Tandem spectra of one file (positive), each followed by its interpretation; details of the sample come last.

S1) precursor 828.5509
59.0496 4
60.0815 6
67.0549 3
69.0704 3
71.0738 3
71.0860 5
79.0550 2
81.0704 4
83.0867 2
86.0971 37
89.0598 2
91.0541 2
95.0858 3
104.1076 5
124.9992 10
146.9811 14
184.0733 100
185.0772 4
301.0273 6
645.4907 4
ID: Ion formula probably C46H80NNaO8P+. Confidence 0.75.
Peak formulas, by exact mass: 59.0496 = C3H7O+; 60.0815 = C3H10N+; 71.0860 = C5H11+; 86.0971 = C5H12N+; 104.1076 = C5H14NO+; 146.9811 = C2H5NaO4P+

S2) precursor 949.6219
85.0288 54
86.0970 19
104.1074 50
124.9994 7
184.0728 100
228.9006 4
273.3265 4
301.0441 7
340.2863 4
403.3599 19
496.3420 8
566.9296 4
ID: Fragments with one fitting formula: 104.1074 C5H14NO+, 86.0970 C5H12N+, 85.0288 C4H5O2+. Often a marker: 104.1074 (choline); isomers are possible.

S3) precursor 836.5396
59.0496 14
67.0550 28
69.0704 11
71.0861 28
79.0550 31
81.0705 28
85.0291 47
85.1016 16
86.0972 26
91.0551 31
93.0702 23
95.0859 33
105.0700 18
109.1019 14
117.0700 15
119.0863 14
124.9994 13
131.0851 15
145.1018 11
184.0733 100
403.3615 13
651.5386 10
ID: Ion formula probably C46H79NO10P+. Confidence 0.69.
Peak formulas, by exact mass: 59.0496 = C3H7O+; 67.0550 = C5H7+; 69.0704 = C5H9+; 71.0861 = C5H11+; 79.0550 = C6H7+; 81.0705 = C6H9+; 85.0291 = C4H5O2+; 85.1016 = C6H13+; 86.0972 = C5H12N+; 91.0551 = C7H7+; 93.0702 = C7H9+; 95.0859 = C7H11+; 105.0700 = C8H9+; 109.1019 = C8H13+; 117.0700 = C9H9+; 119.0863 = C9H11+; 124.9994 = C2H6O4P+; 131.0851 = C10H11+; 145.1018 = C11H13+; 184.0733 = C5H15NO4P+

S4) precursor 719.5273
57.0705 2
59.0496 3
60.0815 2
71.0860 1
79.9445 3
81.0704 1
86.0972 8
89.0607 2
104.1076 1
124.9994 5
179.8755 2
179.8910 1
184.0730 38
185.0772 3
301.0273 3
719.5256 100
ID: Fragments with one fitting formula: 86.0972 C5H12N+, 59.0496 C3H7O+, 57.0705 C4H9+.

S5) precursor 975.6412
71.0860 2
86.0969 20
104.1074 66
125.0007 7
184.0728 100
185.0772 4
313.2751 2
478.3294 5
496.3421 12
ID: Fragments with one fitting formula: 104.1074 C5H14NO+, 86.0969 C5H12N+. Often a marker: 104.1074 (choline); isomers are possible.

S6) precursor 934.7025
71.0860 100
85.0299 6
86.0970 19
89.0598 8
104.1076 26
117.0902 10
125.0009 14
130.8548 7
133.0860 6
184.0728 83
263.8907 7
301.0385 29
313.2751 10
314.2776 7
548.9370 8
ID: Fragments with one fitting formula: 133.0860 C6H13O3+, 104.1076 C5H14NO+, 89.0598 C4H9O2+, 86.0970 C5H12N+, 71.0860 C5H11+. Often a marker: 104.1076 (choline); isomers are possible.

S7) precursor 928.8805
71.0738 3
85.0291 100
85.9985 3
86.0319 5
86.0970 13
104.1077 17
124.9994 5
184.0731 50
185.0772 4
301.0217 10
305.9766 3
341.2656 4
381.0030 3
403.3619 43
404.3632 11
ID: Fragments with one fitting formula: 104.1077 C5H14NO+, 86.0970 C5H12N+, 85.0291 C4H5O2+. Often a marker: 104.1077 (choline); isomers are possible.

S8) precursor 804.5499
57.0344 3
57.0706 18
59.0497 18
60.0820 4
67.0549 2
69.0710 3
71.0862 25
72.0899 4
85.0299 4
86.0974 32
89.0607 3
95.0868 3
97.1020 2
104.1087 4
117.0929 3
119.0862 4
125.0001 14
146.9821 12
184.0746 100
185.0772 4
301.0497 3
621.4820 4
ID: Ion formula probably C44H80NNaO8P+. This scan alone may not settle the call. Confidence 0.76.
Peak formulas, by exact mass: 57.0706 = C4H9+; 59.0497 = C3H7O+; 71.0862 = C5H11+; 86.0974 = C5H12N+; 146.9821 = C2H5NaO4P+

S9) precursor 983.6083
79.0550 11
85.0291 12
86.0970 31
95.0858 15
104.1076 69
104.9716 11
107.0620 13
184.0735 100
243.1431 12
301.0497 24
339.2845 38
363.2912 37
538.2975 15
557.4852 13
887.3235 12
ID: Fragments with one fitting formula: 104.1076 C5H14NO+, 95.0858 C7H11+, 86.0970 C5H12N+, 85.0291 C4H5O2+, 79.0550 C6H7+. Often a marker: 104.1076 (choline); isomers are possible.

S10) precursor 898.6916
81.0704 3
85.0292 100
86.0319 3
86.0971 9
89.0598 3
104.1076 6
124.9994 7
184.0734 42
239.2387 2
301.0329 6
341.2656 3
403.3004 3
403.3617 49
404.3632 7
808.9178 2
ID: Fragments with one fitting formula: 104.1076 C5H14NO+, 86.0971 C5H12N+, 85.0292 C4H5O2+.

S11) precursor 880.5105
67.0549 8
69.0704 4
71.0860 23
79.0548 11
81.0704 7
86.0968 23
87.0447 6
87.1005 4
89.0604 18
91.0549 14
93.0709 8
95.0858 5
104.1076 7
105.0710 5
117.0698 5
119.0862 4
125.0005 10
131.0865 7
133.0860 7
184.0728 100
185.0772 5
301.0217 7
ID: Fragments with one fitting formula: 133.0860 C6H13O3+, 104.1076 C5H14NO+, 91.0549 C7H7+, 89.0604 C4H9O2+, 87.0447 C4H7O2+, 86.0968 C5H12N+, 81.0704 C6H9+, 79.0548 C6H7+, 71.0860 C5H11+, 67.0549 C5H7+. Often a marker: 89.0604 (polyethylene glycol unit); isomers are possible.

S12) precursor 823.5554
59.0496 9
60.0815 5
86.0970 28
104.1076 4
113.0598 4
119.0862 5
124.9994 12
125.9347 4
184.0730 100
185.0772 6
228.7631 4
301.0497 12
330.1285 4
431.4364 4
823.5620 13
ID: Fragments with one fitting formula: 86.0970 C5H12N+, 60.0815 C3H10N+, 59.0496 C3H7O+.

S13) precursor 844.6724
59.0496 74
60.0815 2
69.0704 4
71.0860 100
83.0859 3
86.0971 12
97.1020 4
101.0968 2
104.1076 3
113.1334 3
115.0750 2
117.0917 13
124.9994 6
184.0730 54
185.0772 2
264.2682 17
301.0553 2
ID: Fragments with one fitting formula: 117.0917 C6H13O2+, 86.0971 C5H12N+, 71.0860 C5H11+, 59.0496 C3H7O+.

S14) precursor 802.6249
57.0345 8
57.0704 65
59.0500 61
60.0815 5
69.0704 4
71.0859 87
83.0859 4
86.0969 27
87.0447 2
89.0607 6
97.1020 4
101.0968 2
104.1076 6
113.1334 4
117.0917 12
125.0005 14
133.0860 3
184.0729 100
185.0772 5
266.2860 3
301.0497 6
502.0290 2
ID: Fragments with one fitting formula: 117.0917 C6H13O2+, 104.1076 C5H14NO+, 86.0969 C5H12N+, 71.0859 C5H11+, 60.0815 C3H10N+, 57.0704 C4H9+.

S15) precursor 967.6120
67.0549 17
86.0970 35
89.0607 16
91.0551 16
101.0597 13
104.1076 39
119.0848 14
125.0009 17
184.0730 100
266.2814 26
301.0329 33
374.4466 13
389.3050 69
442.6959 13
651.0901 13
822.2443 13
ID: Fragments with one fitting formula: 104.1076 C5H14NO+, 101.0597 C5H9O2+, 91.0551 C7H7+, 86.0970 C5H12N+, 67.0549 C5H7+. Often a marker: 104.1076 (choline), 91.0551 (benzyl or tropylium); isomers are possible.

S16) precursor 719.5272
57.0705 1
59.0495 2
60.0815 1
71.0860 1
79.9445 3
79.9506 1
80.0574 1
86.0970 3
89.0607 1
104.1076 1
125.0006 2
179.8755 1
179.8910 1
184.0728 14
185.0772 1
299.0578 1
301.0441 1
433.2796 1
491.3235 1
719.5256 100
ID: Fragments with one fitting formula: 104.1076 C5H14NO+, 86.0970 C5H12N+, 71.0860 C5H11+, 59.0495 C3H7O+, 57.0705 C4H9+.

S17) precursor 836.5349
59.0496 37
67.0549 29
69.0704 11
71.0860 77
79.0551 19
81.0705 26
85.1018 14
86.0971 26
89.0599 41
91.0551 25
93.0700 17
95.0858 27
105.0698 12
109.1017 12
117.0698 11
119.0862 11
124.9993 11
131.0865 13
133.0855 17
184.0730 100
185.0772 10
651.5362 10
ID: Fragments with one fitting formula: 119.0862 C9H11+, 117.0698 C9H9+, 109.1017 C8H13+, 105.0698 C8H9+, 95.0858 C7H11+, 93.0700 C7H9+, 91.0551 C7H7+, 89.0599 C4H9O2+, 86.0971 C5H12N+, 85.1018 C6H13+, 81.0705 C6H9+, 79.0551 C6H7+, 71.0860 C5H11+, 69.0704 C5H9+, 67.0549 C5H7+, 59.0496 C3H7O+. Often a marker: 91.0551 (benzyl or tropylium), 89.0599 (polyethylene glycol unit); isomers are possible.

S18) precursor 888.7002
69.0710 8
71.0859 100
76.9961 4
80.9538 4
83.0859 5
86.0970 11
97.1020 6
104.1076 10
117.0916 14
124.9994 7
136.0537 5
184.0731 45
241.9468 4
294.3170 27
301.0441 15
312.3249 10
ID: Fragments with one fitting formula: 117.0916 C6H13O2+, 104.1076 C5H14NO+, 97.1020 C7H13+, 86.0970 C5H12N+, 83.0859 C6H11+, 71.0859 C5H11+.

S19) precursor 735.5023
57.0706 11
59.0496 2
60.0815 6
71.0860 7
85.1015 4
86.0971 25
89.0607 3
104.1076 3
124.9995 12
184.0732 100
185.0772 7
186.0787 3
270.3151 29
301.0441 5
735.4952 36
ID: Fragments with one fitting formula: 86.0971 C5H12N+, 71.0860 C5H11+, 60.0815 C3H10N+, 57.0706 C4H9+.

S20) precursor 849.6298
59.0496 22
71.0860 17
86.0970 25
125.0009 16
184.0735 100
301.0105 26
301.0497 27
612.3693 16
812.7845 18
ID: Fragments with one fitting formula: 86.0970 C5H12N+, 71.0860 C5H11+, 59.0496 C3H7O+.

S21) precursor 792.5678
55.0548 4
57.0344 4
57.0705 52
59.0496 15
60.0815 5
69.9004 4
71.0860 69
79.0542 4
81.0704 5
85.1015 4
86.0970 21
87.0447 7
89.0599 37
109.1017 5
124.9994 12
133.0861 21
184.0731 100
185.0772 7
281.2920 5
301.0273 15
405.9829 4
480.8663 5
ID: Fragments with one fitting formula: 133.0861 C6H13O3+, 89.0599 C4H9O2+, 87.0447 C4H7O2+, 86.0970 C5H12N+, 81.0704 C6H9+, 71.0860 C5H11+, 59.0496 C3H7O+, 57.0705 C4H9+. Often a marker: 133.0861 (polyethylene glycol unit), 89.0599 (polyethylene glycol unit); isomers are possible.

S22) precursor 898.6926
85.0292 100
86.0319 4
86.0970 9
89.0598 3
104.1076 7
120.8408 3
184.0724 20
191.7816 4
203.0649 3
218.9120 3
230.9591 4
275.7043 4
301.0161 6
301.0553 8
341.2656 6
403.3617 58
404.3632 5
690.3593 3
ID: Fragments with one fitting formula: 104.1076 C5H14NO+, 86.0970 C5H12N+, 85.0292 C4H5O2+.

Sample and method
Organism listed for the study: Rattus norvegicus
Instrument: Thermo Q Exactive HF-X Orbitrap
Method: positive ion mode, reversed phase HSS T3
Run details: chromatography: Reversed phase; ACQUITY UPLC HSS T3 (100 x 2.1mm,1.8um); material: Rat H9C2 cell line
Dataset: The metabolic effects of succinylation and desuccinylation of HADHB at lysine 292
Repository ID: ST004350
